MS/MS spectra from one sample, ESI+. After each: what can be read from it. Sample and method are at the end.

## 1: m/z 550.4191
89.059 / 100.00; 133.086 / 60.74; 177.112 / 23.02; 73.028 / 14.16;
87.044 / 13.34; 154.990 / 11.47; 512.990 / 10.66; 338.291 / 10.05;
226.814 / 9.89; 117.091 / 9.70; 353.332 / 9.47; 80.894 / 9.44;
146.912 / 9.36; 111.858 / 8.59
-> Fragments with one fitting formula: 117.091 C6H13O2+, 89.059 C4H9O2+, 87.044 C4H7O2+, 73.028 C3H5O2+. The spectrum may be mixed. It comes off at 14.7 min. CE 35.

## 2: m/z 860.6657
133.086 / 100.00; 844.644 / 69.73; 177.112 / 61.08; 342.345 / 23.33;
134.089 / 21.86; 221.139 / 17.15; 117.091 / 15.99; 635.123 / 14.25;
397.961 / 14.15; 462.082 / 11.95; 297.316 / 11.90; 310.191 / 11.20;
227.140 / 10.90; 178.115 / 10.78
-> Tentatively CCCCCCCCCCCCCCCCCCOCCOCCOCCOCCOCCOCCOCCOCCOCCOCCOCCOCCOCCO or a related isomer (C44H90O14, [M+NH4]+). It comes off at 14.8 min. CE 35.

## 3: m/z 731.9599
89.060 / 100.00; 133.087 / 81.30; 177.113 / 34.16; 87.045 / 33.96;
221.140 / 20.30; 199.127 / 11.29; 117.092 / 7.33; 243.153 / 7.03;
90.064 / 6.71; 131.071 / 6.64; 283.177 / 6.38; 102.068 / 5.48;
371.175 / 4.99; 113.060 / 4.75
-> Fragments with one fitting formula: 131.071 C6H11O3+, 89.060 C4H9O2+, 87.045 C4H7O2+. The spectrum may be mixed. It comes off at 14.4 min. CE 35.

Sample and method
Organism or sample type: Homo sapiens
MS platform: Obitrap ID-X Tribrid
This injection: decomposition stage: Skeletonised; clinical group: deceased body donor; material: tibial bone; time: 872 days post-mortem; method: reversed-phase C18, positive ESI, lipidomics
Study: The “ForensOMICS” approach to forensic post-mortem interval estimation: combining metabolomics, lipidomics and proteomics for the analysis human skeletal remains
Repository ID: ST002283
